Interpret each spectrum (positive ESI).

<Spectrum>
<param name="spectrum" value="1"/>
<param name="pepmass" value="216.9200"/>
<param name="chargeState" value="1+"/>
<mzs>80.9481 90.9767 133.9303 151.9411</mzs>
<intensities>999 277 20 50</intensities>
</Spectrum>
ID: Reads as inorganic or metal-containing ion. Confidence 0.80. It comes off at 1200 s.

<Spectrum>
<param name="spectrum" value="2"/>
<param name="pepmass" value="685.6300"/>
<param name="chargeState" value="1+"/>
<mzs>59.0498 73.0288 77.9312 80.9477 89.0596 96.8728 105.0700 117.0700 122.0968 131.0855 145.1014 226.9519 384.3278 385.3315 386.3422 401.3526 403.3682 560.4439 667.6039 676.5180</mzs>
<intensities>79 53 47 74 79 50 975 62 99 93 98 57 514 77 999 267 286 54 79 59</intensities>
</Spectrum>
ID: Ion C44H81N2O3+, likely [M+H]+ of C44H80N2O3; structure open. Class: Fatty Acyls. Confidence 0.82. It comes off at 1197 s.
Peak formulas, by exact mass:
  59.0498 C3H7O+
  73.0288 C3H5O2+
  105.0700 C8H9+
  117.0700 C9H9+
  122.0968 C8H12N+
  131.0855 C10H11+
  145.1014 C11H13+
  384.3278 C26H42NO+
  386.3422 C26H44NO+
  401.3526 C26H45N2O+
  403.3682 C26H47N2O+
Possible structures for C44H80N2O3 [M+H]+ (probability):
  CCCCCCCCCCCCCCCCCC(=O)NCc1cccc(CNC(=O)CCCCCCCCCCC(O)CCCCCC)c1 0.30
  none of these 0.70

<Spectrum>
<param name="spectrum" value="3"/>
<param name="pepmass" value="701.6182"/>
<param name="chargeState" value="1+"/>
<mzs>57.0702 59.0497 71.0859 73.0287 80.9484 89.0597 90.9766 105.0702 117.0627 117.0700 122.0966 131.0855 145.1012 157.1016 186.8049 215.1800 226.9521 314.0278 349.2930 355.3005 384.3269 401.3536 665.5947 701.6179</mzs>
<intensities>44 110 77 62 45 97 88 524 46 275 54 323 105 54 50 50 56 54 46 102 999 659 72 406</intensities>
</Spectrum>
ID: Ion C42H82N2NaO4+, likely [M+Na]+ of C42H82N2O4; structure open. This ion alone may not settle the call. Confidence 0.81. It comes off at 1192 s.
Peak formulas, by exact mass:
  57.0702 C4H9+
  59.0497 C3H7O+
  71.0859 C5H11+
  73.0287 C3H5O2+
  105.0702 C8H9+
  117.0700 C9H9+
  122.0966 C8H12N+
  131.0855 C10H11+
  145.1012 C11H13+
  157.1016 C12H13+
  215.1800 C16H23+
  355.3005 C25H39O+
  401.3536 C24H46N2NaO+
  701.6179 C42H82N2NaO4+ precursor

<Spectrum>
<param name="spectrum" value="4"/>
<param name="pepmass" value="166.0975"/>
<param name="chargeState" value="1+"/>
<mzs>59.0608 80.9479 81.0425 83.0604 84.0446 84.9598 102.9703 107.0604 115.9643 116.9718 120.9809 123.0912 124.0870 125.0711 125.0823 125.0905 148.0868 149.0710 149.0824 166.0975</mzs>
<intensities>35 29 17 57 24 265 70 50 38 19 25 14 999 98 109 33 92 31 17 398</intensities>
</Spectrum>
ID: Ion C8H12N3O+, likely [M+H]+ of C8H11N3O; structure open. Confidence 0.86. It comes off at 1172 s.
Peak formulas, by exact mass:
  83.0604 C4H7N2+ (C4H5NO lost)
  107.0604 C6H7N2+ (C2H5NO lost)
  124.0870 C6H10N3+ (C2H2O lost)
  125.0711 C6H9N2O+ (C2H3N lost)
  148.0868 C8H10N3+ (H2O lost)
  166.0975 C8H12N3O+ precursor
Possible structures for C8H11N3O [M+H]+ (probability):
  N-(2,4-diaminophenyl)acetamide, CC(=O)Nc1ccc(N)cc1N 0.08
  CC(=O)Nc1cnc(C)nc1C (in silico) 0.05
  N-(2,5-dimethylpyrimidin-4-yl)acetamide, CC(=O)Nc1nc(C)ncc1C (in silico) 0.03
  none of these 0.84

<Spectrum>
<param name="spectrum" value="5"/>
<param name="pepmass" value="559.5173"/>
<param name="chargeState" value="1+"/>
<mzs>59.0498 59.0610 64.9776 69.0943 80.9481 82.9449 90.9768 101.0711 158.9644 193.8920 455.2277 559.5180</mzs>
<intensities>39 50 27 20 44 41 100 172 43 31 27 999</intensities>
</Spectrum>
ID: Ion formula C34H68N2NaO2+; adduct and structure open. This ion alone may not settle the call. It comes off at 1189 s.

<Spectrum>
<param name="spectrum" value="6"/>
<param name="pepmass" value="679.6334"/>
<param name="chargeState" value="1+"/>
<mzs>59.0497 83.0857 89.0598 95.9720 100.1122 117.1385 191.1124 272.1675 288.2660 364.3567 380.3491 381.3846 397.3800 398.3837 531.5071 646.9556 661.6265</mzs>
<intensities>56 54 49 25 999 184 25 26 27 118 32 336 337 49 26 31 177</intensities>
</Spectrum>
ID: Ion C42H83N2O4+, likely [M+H]+ of C42H82N2O4; structure open. Confidence 0.87. It comes off at 1191 s.
Peak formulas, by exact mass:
  59.0497 C3H7O+
  83.0857 C6H11+
  100.1122 C6H14N+
  117.1385 C6H17N2+
  364.3567 C24H46NO+
  381.3846 C24H49N2O+
  397.3800 C24H49N2O2+
  661.6265 C42H81N2O3+ (H2O lost)

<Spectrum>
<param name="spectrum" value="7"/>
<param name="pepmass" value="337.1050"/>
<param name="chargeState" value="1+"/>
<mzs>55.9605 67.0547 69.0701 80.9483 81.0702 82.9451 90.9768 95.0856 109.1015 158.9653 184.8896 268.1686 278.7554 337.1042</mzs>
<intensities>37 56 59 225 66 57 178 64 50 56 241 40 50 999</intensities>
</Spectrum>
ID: Tentative composition C18H18NaO5+. The call may need more than this one scan. It comes off at 1175 s.

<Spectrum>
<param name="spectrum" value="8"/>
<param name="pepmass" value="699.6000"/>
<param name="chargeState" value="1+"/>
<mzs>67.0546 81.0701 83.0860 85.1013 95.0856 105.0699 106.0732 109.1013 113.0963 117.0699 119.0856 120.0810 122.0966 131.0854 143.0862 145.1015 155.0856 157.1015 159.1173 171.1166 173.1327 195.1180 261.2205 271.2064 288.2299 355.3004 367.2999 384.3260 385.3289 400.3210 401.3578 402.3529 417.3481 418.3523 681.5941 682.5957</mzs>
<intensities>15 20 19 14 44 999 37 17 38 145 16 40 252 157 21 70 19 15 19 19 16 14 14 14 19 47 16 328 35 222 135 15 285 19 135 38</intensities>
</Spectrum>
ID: No confident formula. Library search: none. It comes off at 1170 s.

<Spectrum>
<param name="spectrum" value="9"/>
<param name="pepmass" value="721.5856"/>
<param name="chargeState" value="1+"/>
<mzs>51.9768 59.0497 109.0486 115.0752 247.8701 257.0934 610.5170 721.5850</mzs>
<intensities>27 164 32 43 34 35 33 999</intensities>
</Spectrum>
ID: Candidate ion formulas, none certain: C39H82N2O7P+, score 0.08. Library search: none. It comes off at 1170 s.

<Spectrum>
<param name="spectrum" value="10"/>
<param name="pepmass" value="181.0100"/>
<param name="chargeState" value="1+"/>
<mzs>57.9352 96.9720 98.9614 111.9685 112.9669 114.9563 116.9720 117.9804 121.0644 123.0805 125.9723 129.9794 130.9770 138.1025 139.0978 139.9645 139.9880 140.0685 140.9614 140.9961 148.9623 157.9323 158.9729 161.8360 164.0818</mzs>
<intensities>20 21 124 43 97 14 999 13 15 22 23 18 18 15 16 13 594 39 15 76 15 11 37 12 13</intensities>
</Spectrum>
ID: Reads as inorganic or metal-containing ion. This scan alone may not settle the call. Confidence 0.58. It comes off at 1171 s.

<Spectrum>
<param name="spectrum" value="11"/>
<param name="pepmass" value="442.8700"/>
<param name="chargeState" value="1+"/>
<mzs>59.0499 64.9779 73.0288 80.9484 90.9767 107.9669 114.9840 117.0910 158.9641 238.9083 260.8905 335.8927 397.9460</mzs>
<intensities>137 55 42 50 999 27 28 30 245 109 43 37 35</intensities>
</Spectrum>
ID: Reads as inorganic or metal-containing ion. Confidence 0.80. It comes off at 1180 s.

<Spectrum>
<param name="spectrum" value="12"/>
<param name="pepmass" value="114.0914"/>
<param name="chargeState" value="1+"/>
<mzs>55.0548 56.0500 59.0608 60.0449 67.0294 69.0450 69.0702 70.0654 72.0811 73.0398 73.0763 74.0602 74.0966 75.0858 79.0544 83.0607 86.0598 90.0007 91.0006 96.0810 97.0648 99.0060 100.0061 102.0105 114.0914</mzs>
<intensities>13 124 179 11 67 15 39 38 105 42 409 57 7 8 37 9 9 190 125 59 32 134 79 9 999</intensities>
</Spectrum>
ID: Ion C6H12NO+, likely [M+H]+ of C6H11NO; structure open. It comes off at 1198 s.

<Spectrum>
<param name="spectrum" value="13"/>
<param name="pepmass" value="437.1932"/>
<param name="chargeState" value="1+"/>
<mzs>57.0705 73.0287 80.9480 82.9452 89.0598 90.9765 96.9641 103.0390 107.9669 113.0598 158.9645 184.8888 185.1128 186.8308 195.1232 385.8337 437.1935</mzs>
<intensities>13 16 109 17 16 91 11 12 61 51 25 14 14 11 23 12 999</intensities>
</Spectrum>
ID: No confident formula. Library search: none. It comes off at 1181 s.

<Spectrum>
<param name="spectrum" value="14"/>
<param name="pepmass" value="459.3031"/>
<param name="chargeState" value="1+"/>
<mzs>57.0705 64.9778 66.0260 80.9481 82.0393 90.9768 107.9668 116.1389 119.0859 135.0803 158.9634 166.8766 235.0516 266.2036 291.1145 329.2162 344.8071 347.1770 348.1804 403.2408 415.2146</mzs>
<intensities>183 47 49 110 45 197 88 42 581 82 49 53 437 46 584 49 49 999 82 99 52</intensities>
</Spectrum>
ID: Ion C28H44O3P+, likely [M+H]+ of C28H43O3P; structure open. Class: Benzene and substituted derivatives. Confidence 0.78. It comes off at 1189 s.
Peak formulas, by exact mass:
  57.0705 C4H9+
  119.0859 C9H11+
  235.0516 C12H12O3P+
  291.1145 C16H20O3P+ (C12H24 lost)
  347.1770 C20H28O3P+ (C8H16 lost)
  403.2408 C24H36O3P+ (C4H8 lost)
Possible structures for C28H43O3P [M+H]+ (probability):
  bis(2,4-ditert-butylphenyl) hydrogen phosphite, CC(C)(C)c1ccc(OP(O)Oc2ccc(C(C)(C)C)cc2C(C)(C)C)c(C(C)(C)C)c1 0.28
  CC(C)(C)c1cc(-c2cc(C(C)(C)C)cc(C(C)(C)C)c2OPO)c(O)c(C(C)(C)C)c1 0.05
  bis(2,6-ditert-butylphenyl) hydrogen phosphite, CC(C)(C)c1cccc(C(C)(C)C)c1OP(O)Oc1c(C(C)(C)C)cccc1C(C)(C)C 0.05
  bis(3,5-ditert-butylphenyl) hydrogen phosphite, CC(C)(C)c1cc(OP(O)Oc2cc(C(C)(C)C)cc(C(C)(C)C)c2)cc(C(C)(C)C)c1 0.04
  bis(3,4-ditert-butylphenyl) hydrogen phosphite, CC(C)(C)c1ccc(OP(O)Oc2ccc(C(C)(C)C)c(C(C)(C)C)c2)cc1C(C)(C)C 0.04
  none of these 0.54

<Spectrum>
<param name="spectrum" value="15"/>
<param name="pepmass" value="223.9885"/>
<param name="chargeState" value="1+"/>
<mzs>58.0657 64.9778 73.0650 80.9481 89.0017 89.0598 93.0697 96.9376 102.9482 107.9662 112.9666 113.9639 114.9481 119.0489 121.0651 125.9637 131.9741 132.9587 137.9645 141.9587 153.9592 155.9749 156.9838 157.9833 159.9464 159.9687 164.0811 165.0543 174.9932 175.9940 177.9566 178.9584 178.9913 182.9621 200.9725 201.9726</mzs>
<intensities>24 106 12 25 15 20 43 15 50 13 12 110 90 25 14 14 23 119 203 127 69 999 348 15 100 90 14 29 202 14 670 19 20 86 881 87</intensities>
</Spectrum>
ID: Reads as inorganic or metal-containing ion. Confidence 0.80. It comes off at 1183 s.

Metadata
MS platform: Q-Exactive plus
Run type: blank
Study: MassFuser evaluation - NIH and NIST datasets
